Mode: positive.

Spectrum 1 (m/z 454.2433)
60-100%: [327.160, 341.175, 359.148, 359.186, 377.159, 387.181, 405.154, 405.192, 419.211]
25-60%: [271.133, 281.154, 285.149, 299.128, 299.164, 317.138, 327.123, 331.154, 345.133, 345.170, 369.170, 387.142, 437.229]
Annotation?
C23H36NO8+; most likely C23H32O8 as [M+NH4]+. No structure assigned. Elutes at 8.5 min.

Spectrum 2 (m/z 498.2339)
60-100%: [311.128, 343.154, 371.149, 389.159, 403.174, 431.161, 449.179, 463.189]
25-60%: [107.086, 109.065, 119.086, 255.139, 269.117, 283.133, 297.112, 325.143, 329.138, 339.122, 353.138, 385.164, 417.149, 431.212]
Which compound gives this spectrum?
C24H36NO10+; most likely C24H32O10 as [M+NH4]+. No structure assigned. (p = 0.96). Elutes at 8.5 min.
Fragment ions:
- m/z 107.086 C8H11+
- m/z 109.065 C7H9O+
- m/z 119.086 C9H11+
- m/z 269.117 C17H17O3+
- m/z 353.138 C21H21O5+
- m/z 371.149 C21H23O6+
- m/z 385.164 C22H25O6+
- m/z 389.159 C21H25O7+

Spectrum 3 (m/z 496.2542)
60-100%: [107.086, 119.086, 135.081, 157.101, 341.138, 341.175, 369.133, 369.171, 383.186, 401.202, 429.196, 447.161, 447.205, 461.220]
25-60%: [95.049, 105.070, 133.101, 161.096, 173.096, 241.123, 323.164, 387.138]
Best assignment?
Best ion formula, uncertain: C25H38NO9+. (p = 0.81). Elutes at 8.6 min.
Fragment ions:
- m/z 95.049 C6H7O+
- m/z 105.070 C8H9+
- m/z 107.086 C8H11+
- m/z 119.086 C9H11+
- m/z 133.101 C10H13+
- m/z 135.081 C9H11O+
- m/z 157.101 C12H13+
- m/z 161.096 C11H13O+
- m/z 173.096 C12H13O+
- m/z 241.123 C16H17O2+
- m/z 369.171 C22H25O5+
- m/z 383.186 C23H27O5+

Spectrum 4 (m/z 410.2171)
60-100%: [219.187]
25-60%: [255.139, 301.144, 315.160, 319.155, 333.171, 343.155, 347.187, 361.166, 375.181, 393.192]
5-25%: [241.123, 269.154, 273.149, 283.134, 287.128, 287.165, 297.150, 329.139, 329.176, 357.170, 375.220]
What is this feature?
C21H32NO7+; most likely C21H28O7 as [M+NH4]+. No structure assigned. (p = 0.95). Elutes at 8.6 min.
Fragment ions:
- m/z 269.154 C18H21O2+
- m/z 273.149 C17H21O3+
- m/z 283.134 C18H19O3+
- m/z 287.165 C18H23O3+
- m/z 297.150 C19H21O3+
- m/z 301.144 C18H21O4+
- m/z 315.160 C19H23O4+ (C2H9NO3 lost)
- m/z 319.155 C18H23O5+ (C3H9NO2 lost)
- m/z 329.139 C19H21O5+ (C2H11NO2 lost)
- m/z 329.176 C20H25O4+ (CH7NO3 lost)
- m/z 333.171 C19H25O5+ (C2H7NO2 lost)
- m/z 343.155 C20H23O5+ (CH9NO2 lost)
- m/z 347.187 C20H27O5+ (CH5NO2 lost)
- m/z 357.170 C21H25O5+ (2 H2O + NH3 lost)
- m/z 375.181 C21H27O6+ (H2O + NH3 lost)

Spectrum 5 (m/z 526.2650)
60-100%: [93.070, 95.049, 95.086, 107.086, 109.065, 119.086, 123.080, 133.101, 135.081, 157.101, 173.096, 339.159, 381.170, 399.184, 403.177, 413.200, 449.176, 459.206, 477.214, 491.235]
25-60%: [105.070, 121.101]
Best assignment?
Best ion formula, uncertain: C26H40NO10+. (p = 0.56). Elutes at 8.6 min.
Fragment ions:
- m/z 93.070 C7H9+
- m/z 95.049 C6H7O+
- m/z 95.086 C7H11+
- m/z 105.070 C8H9+
- m/z 107.086 C8H11+
- m/z 109.065 C7H9O+
- m/z 119.086 C9H11+
- m/z 121.101 C9H13+
- m/z 123.080 C8H11O+
- m/z 133.101 C10H13+
- m/z 135.081 C9H11O+
- m/z 157.101 C12H13+
- m/z 173.096 C12H13O+
- m/z 381.170 C23H25O5+

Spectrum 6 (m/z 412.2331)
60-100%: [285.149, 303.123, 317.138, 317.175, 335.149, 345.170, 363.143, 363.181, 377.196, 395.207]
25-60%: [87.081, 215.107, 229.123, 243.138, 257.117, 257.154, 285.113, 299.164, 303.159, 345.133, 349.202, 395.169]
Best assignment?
C21H34NO7+; most likely C21H30O7 as [M+NH4]+. No structure assigned. (p = 0.95). Elutes at 8.7 min.
Fragment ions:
- m/z 87.081 C5H11O+
- m/z 215.107 C14H15O2+
- m/z 285.149 C18H21O3+
- m/z 299.164 C19H23O3+
- m/z 303.159 C18H23O4+
- m/z 317.138 C18H21O5+ (C3H13NO2 lost)
- m/z 317.175 C19H25O4+ (C2H9NO3 lost)
- m/z 335.149 C18H23O6+ (C3H11NO lost)
- m/z 345.170 C20H25O5+ (CH9NO2 lost)
- m/z 349.202 C20H29O5+ (CH5NO2 lost)
- m/z 363.181 C20H27O6+ (CH7NO lost)
- m/z 377.196 C21H29O6+ (H2O + NH3 lost)
- m/z 395.207 C21H31O7+ (NH3 lost)

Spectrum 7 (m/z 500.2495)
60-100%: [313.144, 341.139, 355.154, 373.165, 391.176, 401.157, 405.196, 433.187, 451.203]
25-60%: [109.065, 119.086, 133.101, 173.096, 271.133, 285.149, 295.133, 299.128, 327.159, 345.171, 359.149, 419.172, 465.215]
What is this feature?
Best ion formula, uncertain: C24H38NO10+. (p = 0.65). Elutes at 8.7 min.
Fragment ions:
- m/z 109.065 C7H9O+
- m/z 119.086 C9H11+
- m/z 133.101 C10H13+
- m/z 173.096 C12H13O+
- m/z 271.133 C17H19O3+
- m/z 355.154 C21H23O5+
- m/z 373.165 C21H25O6+
- m/z 391.176 C21H27O7+
- m/z 419.172 C22H27O8+ (C2H11NO2 lost)
- m/z 433.187 C23H29O8+ (CH9NO2 lost)

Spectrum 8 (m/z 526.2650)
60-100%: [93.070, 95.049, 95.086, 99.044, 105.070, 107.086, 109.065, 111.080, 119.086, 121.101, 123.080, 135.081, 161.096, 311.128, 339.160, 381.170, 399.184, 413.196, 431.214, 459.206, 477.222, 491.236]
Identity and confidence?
Best ion formula, uncertain: C26H40NO10+. (p = 0.56). Elutes at 8.7 min.
Fragment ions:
- m/z 93.070 C7H9+
- m/z 95.049 C6H7O+
- m/z 95.086 C7H11+
- m/z 99.044 C5H7O2+
- m/z 105.070 C8H9+
- m/z 107.086 C8H11+
- m/z 109.065 C7H9O+
- m/z 111.080 C7H11O+
- m/z 119.086 C9H11+
- m/z 121.101 C9H13+
- m/z 123.080 C8H11O+
- m/z 135.081 C9H11O+
- m/z 161.096 C11H13O+
- m/z 381.170 C23H25O5+
- m/z 413.196 C24H29O6+
- m/z 431.214 C20H33NO9+•

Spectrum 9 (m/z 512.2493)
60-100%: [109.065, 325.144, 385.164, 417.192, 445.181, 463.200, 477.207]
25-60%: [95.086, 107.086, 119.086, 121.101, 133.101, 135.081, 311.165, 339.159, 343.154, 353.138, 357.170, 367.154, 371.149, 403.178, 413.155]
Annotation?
C25H38NO10+; most likely C25H34O10 as [M+NH4]+. No structure assigned. (p = 0.97). Elutes at 8.7 min.
Fragment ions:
- m/z 95.086 C7H11+
- m/z 107.086 C8H11+
- m/z 109.065 C7H9O+
- m/z 119.086 C9H11+
- m/z 121.101 C9H13+
- m/z 133.101 C10H13+
- m/z 135.081 C9H11O+
- m/z 367.154 C22H23O5+
- m/z 385.164 C22H25O6+
- m/z 417.192 C23H29O7+ (C2H9NO3 lost)

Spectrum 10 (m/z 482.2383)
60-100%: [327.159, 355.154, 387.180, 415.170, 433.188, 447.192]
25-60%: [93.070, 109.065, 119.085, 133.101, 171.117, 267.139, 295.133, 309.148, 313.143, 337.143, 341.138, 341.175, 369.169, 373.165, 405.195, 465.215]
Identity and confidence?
C24H36NO9+; most likely C24H32O9 as [M+NH4]+. No structure assigned. (p = 0.96). Elutes at 8.8 min.
Fragment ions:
- m/z 93.070 C7H9+
- m/z 109.065 C7H9O+
- m/z 119.085 C9H11+
- m/z 133.101 C10H13+
- m/z 171.117 C13H15+
- m/z 337.143 C21H21O4+
- m/z 341.175 C21H25O4+
- m/z 355.154 C21H23O5+
- m/z 369.169 C22H25O5+
- m/z 373.165 C21H25O6+
- m/z 387.180 C22H27O6+ (C2H9NO3 lost)

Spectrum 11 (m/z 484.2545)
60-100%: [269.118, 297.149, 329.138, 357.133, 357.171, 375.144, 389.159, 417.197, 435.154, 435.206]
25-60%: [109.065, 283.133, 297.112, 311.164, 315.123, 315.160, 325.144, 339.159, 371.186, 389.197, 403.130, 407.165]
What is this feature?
Ion formula C24H38NO9+; adduct and structure open. This scan alone may not settle the call. Much of the strong signal is not assigned to this ion. Elutes at 8.8 min.

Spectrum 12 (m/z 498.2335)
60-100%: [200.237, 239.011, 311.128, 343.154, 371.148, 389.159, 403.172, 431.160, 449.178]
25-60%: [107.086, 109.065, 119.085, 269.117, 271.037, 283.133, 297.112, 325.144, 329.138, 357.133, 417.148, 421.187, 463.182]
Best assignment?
Best ion formula, uncertain: C24H36NO10+. This scan alone may not settle the call. (p = 0.88). Elutes at 8.8 min.
Fragment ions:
- m/z 107.086 C8H11+
- m/z 109.065 C7H9O+
- m/z 119.085 C9H11+
- m/z 200.237 C13H30N+
- m/z 269.117 C17H17O3+
- m/z 371.148 C21H23O6+
- m/z 389.159 C21H25O7+
- m/z 421.187 C22H29O8+ (C2H7NO2 lost)

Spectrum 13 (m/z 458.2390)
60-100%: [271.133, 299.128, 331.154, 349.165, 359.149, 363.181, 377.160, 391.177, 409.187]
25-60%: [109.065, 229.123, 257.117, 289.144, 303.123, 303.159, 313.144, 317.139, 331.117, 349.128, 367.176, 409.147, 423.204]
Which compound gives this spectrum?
Likely calcium adduct ion: CaC17H39N4O6Na+. (p = 0.77). Elutes at 8.8 min.

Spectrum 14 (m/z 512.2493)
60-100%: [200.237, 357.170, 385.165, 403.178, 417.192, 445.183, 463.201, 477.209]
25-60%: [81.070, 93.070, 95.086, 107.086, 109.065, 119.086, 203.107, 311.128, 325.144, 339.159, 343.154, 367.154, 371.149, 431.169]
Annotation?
Ion formula C25H38NO10+; adduct and structure open. (p = 1.00). Elutes at 8.8 min.
Fragment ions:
- m/z 81.070 C6H9+
- m/z 93.070 C7H9+
- m/z 95.086 C7H11+
- m/z 107.086 C8H11+
- m/z 109.065 C7H9O+
- m/z 119.086 C9H11+
- m/z 200.237 C13H30N+
- m/z 203.107 C13H15O2+
- m/z 367.154 C22H23O5+
- m/z 385.165 C22H25O6+
- m/z 417.192 C23H29O7+ (C2H9NO3 lost)
- m/z 431.169 C23H27O8+ (C2H11NO2 lost)

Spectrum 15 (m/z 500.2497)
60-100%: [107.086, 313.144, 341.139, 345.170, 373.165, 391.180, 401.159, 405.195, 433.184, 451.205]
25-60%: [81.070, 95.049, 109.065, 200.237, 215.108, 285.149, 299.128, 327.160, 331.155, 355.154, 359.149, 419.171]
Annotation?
Ion formula C24H38NO10+; adduct and structure open. (p = 0.98). Elutes at 8.9 min.
Fragment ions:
- m/z 81.070 C6H9+
- m/z 95.049 C6H7O+
- m/z 107.086 C8H11+
- m/z 109.065 C7H9O+
- m/z 200.237 C13H30N+
- m/z 215.108 C14H15O2+
- m/z 355.154 C21H23O5+
- m/z 373.165 C21H25O6+
- m/z 401.159 C22H25O7+ (C2H13NO3 lost)
- m/z 419.171 C22H27O8+ (C2H11NO2 lost)

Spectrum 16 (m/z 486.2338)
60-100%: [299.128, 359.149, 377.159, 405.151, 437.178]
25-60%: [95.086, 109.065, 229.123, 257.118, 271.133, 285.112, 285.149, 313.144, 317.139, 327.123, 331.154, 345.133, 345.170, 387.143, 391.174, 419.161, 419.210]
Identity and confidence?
C23H36NO10+; most likely C23H32O10 as [M+NH4]+. No structure assigned. (p = 0.92). Elutes at 8.9 min.
Fragment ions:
- m/z 95.086 C7H11+
- m/z 109.065 C7H9O+
- m/z 229.123 C15H17O2+
- m/z 257.118 C16H17O3+
- m/z 345.170 C20H25O5+
- m/z 359.149 C20H23O6+
- m/z 377.159 C20H25O7+
- m/z 387.143 C21H23O7+ (C2H13NO3 lost)

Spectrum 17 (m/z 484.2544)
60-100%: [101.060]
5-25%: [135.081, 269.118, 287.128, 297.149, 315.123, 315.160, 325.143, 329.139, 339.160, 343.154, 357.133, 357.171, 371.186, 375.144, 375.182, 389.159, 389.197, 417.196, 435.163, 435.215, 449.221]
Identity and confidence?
C24H38NO9+; most likely C24H34O9 as [M+NH4]+. No structure assigned. This scan alone may not settle the call. (p = 0.93). Elutes at 8.9 min.
Fragment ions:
- m/z 101.060 C5H9O2+
- m/z 135.081 C9H11O+
- m/z 339.160 C21H23O4+
- m/z 357.171 C21H25O5+
- m/z 371.186 C22H27O5+
- m/z 389.159 C21H25O7+ (C3H13NO2 lost)
- m/z 389.197 C22H29O6+ (C2H9NO3 lost)

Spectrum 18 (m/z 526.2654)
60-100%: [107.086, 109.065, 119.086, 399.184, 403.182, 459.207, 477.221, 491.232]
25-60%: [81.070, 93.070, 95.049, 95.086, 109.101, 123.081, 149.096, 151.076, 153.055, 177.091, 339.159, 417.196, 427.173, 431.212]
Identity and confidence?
Best ion formula, uncertain: C26H40NO10+. (p = 0.56). Elutes at 8.9 min.
Fragment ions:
- m/z 81.070 C6H9+
- m/z 93.070 C7H9+
- m/z 95.049 C6H7O+
- m/z 95.086 C7H11+
- m/z 107.086 C8H11+
- m/z 109.065 C7H9O+
- m/z 109.101 C8H13+
- m/z 119.086 C9H11+
- m/z 123.081 C8H11O+
- m/z 149.096 C10H13O+
- m/z 151.076 C9H11O2+
- m/z 153.055 C8H9O3+
- m/z 177.091 C11H13O2+

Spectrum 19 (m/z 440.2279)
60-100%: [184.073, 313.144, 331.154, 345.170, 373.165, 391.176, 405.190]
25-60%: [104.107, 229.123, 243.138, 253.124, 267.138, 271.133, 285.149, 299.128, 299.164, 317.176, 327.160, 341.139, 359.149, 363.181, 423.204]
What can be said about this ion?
Candidate ion formulas, none certain: C22H34NO8+, score 0.76. Under C22H34NO8+: fragments: 405.190 C22H29O7+, 391.176 C21H27O7+, 373.165 C21H25O6+, 363.181 C20H27O6+, 359.149 C20H23O6+, 345.170 C20H25O5+, 341.139 C20H21O5+, 331.154 C19H23O5+, 327.160 C20H23O4+, 317.176 C19H25O4+, 313.144 C19H21O4+, 299.164 C19H23O3+, 243.138 C16H19O2+, 229.123 C15H17O2+. Neutral losses: H2O + NH3 to 405.190. Elutes at 8.9 min.

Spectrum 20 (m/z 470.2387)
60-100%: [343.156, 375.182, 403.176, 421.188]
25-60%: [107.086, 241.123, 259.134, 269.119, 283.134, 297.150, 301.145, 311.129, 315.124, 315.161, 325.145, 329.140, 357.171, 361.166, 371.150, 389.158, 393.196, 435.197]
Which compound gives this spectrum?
C23H36NO9+; most likely C23H32O9 as [M+NH4]+. No structure assigned. Elutes at 8.9 min.

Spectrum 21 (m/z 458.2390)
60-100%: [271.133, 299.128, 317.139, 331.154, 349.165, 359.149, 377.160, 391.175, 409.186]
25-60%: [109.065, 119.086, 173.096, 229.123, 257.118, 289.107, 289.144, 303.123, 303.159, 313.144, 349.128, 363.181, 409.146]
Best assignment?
C22H36NO9+; most likely C22H32O9 as [M+NH4]+. No structure assigned. (p = 0.89). Elutes at 9.0 min.
Fragment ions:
- m/z 109.065 C7H9O+
- m/z 119.086 C9H11+
- m/z 173.096 C12H13O+
- m/z 229.123 C15H17O2+
- m/z 313.144 C19H21O4+
- m/z 331.154 C19H23O5+
- m/z 349.165 C19H25O6+
- m/z 359.149 C20H23O6+ (C2H13NO3 lost)
- m/z 363.181 C20H27O6+ (C2H9NO3 lost)
- m/z 377.160 C20H25O7+ (C2H11NO2 lost)
- m/z 391.175 C21H27O7+ (CH9NO2 lost)
- m/z 409.186 C21H29O8+ (CH7NO lost)

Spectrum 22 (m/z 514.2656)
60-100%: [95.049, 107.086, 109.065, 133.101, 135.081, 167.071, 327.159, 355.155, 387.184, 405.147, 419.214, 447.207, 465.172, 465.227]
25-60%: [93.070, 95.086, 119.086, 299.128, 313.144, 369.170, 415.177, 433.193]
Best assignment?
Ion formula C25H40NO10+; adduct and structure open. This scan alone may not settle the call. (p = 0.93). Elutes at 9.0 min.
Fragment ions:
- m/z 93.070 C7H9+
- m/z 95.049 C6H7O+
- m/z 95.086 C7H11+
- m/z 107.086 C8H11+
- m/z 109.065 C7H9O+
- m/z 119.086 C9H11+
- m/z 133.101 C10H13+
- m/z 135.081 C9H11O+
- m/z 167.071 C9H11O3+
- m/z 369.170 C22H25O5+
- m/z 419.214 C19H33NO9+•
- m/z 433.193 C19H31NO10+•

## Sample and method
Source given for the study: environmental samples
Instrument: Q Exactive
Study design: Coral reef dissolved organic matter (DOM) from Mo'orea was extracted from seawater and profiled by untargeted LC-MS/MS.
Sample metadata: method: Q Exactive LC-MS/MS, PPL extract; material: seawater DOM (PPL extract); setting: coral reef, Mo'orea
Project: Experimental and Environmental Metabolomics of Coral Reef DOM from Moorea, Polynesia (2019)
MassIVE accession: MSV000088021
